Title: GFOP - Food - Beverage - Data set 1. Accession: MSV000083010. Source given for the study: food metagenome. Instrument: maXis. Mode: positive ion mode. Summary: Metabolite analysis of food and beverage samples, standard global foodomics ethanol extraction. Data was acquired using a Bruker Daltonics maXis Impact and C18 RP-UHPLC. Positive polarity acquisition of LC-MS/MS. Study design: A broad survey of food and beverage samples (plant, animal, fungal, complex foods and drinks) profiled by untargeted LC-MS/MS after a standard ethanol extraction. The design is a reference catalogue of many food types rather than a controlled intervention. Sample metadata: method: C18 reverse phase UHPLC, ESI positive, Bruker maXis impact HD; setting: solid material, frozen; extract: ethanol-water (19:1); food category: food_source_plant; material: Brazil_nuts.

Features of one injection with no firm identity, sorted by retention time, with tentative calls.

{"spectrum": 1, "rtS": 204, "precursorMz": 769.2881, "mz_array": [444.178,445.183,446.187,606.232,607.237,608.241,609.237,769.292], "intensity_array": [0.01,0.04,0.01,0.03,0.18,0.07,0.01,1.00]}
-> C34H50NaO18+; most likely C34H50O18 as [M+Na]+. No structure assigned.
Peak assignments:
  445.183 = C22H30NaO8+
  769.292 = C34H50NaO18+ precursor

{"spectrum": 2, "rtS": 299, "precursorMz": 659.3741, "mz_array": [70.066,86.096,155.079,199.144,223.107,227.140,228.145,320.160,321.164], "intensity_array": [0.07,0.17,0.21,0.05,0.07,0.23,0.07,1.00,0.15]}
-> By mass alone: 86.096 C5H12N+, 70.066 C4H8N+. Often a marker: 86.096 (leucine or isoleucine immonium); isomers are possible.

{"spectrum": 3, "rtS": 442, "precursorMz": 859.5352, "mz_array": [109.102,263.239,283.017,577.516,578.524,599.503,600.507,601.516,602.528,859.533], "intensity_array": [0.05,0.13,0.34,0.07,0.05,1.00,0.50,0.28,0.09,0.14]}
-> Tentatively the lipid PI 36:4 (C45H79O13P, [M+H]+).
Peak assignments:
  577.516 = C37H69O4+
  599.503 = C39H67O4+
  601.516 = C39H69O4+
  859.533 = C45H80O13P+ precursor

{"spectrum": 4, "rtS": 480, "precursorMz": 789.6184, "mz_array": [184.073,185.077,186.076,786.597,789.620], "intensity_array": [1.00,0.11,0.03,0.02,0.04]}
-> Probably PC 36:1, C44H86NO8P, as [M+H]+. What was isolated is the M+1 isotope of that ion.

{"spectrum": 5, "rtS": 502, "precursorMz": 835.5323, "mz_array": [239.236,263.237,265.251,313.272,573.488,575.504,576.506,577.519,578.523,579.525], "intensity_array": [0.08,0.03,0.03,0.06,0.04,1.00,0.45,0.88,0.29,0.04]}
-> Tentatively the lipid PI 34:2 (C43H79O13P, [M+H]+).
Peak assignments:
  239.236 = C16H31O+
  313.272 = C19H37O3+
  575.504 = C37H67O4+
  577.519 = C37H69O4+

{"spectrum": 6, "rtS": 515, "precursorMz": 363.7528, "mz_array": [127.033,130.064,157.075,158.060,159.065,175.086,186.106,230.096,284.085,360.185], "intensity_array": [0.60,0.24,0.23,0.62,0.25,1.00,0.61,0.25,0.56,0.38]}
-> By mass alone: 157.075 C10H9N2+, 130.064 C9H8N+. Often a marker: 130.064 (indole methylene); isomers are possible.

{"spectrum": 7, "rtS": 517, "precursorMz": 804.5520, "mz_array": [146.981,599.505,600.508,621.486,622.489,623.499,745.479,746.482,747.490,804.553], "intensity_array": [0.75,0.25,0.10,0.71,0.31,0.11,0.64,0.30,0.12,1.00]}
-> C44H80NNaO8P+; most likely C44H80NO8P as [M+Na]+. No structure assigned. Likely class: Glycerophospholipids.
Peak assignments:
  146.981 = C2H5NaO4P+
  745.479 = C41H71NaO8P+ (loss of C3H9N)
  747.490 = C41H73NaO8P+ (loss of C3H7N)
  804.553 = C44H80NNaO8P+ precursor

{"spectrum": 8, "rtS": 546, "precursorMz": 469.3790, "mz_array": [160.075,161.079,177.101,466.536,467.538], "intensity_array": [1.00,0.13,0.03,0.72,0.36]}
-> Probably FA 20:1 amide of serotonin, C30H48N2O2, as [M+H]+. Some main peaks are unassigned, so the spectrum may be mixed.

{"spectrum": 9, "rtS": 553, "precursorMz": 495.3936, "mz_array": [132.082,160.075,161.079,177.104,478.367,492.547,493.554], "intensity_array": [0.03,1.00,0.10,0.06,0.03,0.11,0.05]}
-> C32H51N2O2+; most likely C32H50N2O2 as [M+H]+. No structure assigned. Likely class: Indoles and derivatives.
Peak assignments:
  160.075 = C10H10NO+

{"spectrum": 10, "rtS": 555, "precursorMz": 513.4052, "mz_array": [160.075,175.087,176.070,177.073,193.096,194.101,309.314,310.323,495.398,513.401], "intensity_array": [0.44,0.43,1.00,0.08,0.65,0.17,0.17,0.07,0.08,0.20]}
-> C32H53N2O3+; most likely C32H52N2O3 as [M+H]+. No structure assigned. Likely class: Indoles and derivatives.
Peak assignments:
  160.075 = C10H10NO+
  175.087 = C10H11N2O+
  176.070 = C10H10NO2+
  193.096 = C10H13N2O2+
  309.314 = C21H41O+
  513.401 = C32H53N2O3+ precursor
Ranked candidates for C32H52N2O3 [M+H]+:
  5% CCCCCCCCC=CCCCCCCCCCCCC(=O)NCCc1c[nH]c2ccc(O)c(O)c12 (in silico)
  5% CCCCCCCCC=CCCCCCCCCCCCC(=O)NCCc1c[nH]c2cc(O)c(O)cc12 (in silico)
  3% CCCCCCCCC=CCCCCCCCCCCCC(=O)NCCc1c[nH]c2c(O)cc(O)cc12 (in silico)
  87% something else

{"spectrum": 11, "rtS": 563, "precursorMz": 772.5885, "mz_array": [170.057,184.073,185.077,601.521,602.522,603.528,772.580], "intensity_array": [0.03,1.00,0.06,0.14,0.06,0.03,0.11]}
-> Ion formula probably C43H83NO8P+.
Peak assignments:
  184.073 = C5H15NO4P+
  772.580 = C43H83NO8P+ precursor

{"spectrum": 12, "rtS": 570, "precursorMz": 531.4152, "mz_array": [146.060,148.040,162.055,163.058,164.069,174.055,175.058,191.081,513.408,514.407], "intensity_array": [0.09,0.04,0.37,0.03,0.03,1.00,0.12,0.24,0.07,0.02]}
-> C32H55N2O4+; most likely C32H54N2O4 as [M+H]+. No structure assigned. Likely class: Indoles and derivatives.
Peak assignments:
  146.060 = C9H8NO+
  162.055 = C9H8NO2+
  174.055 = C10H8NO2+
  191.081 = C10H11N2O2+
Ranked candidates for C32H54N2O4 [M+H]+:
  14% CCCCCCCCCCCCCCCCCCCCCC(=O)NCCC1(O)C(=O)Nc2ccc(O)cc21 (in silico)
  86% something else

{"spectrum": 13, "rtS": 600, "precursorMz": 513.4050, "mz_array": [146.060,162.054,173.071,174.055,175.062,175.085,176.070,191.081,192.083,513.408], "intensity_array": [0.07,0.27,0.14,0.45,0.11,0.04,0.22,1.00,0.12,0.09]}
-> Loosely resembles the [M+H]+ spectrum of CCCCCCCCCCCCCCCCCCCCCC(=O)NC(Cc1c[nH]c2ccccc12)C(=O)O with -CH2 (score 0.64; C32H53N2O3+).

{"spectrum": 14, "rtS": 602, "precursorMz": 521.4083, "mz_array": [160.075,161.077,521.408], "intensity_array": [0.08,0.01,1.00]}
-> Likely N-behenoyl-5-hydroxytryptamide, CCCCCCCCCCCCCCCCCCCCCC(=O)NCCc1c[nH]c2ccc(O)cc12 or a close isomer (C32H54N2O2, [M+Na]+). Likely class: Indoles and derivatives. Another ion of the same compound would help confirm this.
Peak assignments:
  160.075 = C10H10NO+
  521.408 = C32H54N2NaO2+ precursor

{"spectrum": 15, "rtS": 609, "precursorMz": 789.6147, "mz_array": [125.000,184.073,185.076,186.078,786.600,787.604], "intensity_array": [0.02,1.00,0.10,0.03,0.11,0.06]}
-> Tentatively the lipid PC 36:1 (C44H86NO8P, [M+H]+). What was isolated is the M+1 isotope of that ion.

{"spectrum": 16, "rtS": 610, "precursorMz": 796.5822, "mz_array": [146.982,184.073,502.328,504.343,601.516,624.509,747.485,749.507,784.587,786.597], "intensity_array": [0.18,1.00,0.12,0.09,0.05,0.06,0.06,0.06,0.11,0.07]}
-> Ion formula probably C45H83NO8P+.
Peak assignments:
  184.073 = C5H15NO4P+
  502.328 = C26H49NO6P+
  504.343 = C26H51NO6P+
  601.516 = C39H69O4+
  624.509 = C37H71NO4P+

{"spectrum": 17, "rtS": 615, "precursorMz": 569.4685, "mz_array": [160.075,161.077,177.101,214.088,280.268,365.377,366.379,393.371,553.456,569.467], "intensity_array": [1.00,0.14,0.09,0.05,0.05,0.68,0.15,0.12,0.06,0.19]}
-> Ion formula probably C36H61N2O3+.
Peak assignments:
  160.075 = C10H10NO+
  177.101 = C10H13N2O+
  365.377 = C25H49O+
  393.371 = C26H49O2+
  569.467 = C36H61N2O3+ precursor

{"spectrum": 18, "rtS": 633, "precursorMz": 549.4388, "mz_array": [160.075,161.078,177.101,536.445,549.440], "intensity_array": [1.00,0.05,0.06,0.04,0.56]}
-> [M+Na]+ of C34H58N2O2; a weak lead is N-lignoceroyl-5-hydroxytryptamide, CCCCCCCCCCCCCCCCCCCCCCCC(=O)NCCc1c[nH]c2ccc(O)cc12 or something close to it. Likely class: Indoles and derivatives. Another ion of the same compound would help confirm this.
Peak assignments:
  160.075 = C10H10NO+
  177.101 = C10H13N2O+
  549.440 = C34H58N2NaO2+ precursor

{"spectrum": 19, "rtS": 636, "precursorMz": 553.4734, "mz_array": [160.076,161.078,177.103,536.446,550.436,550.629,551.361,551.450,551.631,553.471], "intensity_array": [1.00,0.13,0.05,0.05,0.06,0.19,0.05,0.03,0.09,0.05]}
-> Probably FA 26:1 amide of serotonin, C36H60N2O2, as [M+H]+.
Peak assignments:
  160.076 = C10H10NO+
  177.103 = C10H13N2O+
  536.446 = C36H58NO2+ (loss of NH3)
  553.471 = C36H61N2O2+ precursor

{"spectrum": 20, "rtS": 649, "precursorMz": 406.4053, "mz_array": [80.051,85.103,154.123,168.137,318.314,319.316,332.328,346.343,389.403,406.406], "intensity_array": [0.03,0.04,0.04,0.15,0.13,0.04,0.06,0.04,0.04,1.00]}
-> Ion formula probably C27H52NO+. A better scan would help confirm this.
Peak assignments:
  154.123 = C9H16NO+
  168.137 = C10H18NO+
  318.314 = C22H40N+ (loss of C5H12O)
  406.406 = C27H52NO+ precursor

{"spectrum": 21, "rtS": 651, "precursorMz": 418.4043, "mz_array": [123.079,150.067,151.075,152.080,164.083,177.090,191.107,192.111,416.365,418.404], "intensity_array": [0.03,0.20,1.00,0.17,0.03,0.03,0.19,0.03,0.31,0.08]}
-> Ion formula probably C26H53NNaO+. Another ion of the same compound would help confirm this. Some main peaks are unassigned, so the spectrum may be mixed.

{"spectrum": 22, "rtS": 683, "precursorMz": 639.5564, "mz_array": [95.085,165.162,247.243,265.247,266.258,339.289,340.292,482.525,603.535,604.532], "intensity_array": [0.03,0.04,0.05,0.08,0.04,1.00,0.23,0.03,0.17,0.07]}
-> Ion formula probably C39H75O6+.
Peak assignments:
  247.243 = C18H31+
  339.289 = C21H39O3+
  603.535 = C39H71O4+ (loss of 2 H2O)
